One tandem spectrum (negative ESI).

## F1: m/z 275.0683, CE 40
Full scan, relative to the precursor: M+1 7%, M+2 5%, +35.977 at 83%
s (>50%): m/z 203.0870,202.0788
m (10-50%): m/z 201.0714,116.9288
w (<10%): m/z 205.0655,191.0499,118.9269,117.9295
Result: Likely formula C8H18N2O5S ([M+Na-2H]-, ion C8H16N2NaO5S-). This ion alone may not settle the call. Observed at 291 s.

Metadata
Mass spectrometer: Thermo Orbitrap Exploris 120
Run type: pooled QC
Sample metadata: material: Colon; chromatography: HILIC; Atlantis Premier BEH Z-HILIC Column (2.1 × 100 mm, 1.7 μm)
Title: Metabolic Flux Analysis of Glycolysis and the Pentose Phosphate Pathway Using U-¹³C-Glucose Stable Isotope Tracing in WT type and TIGAR-knockout HIEC-6 cells
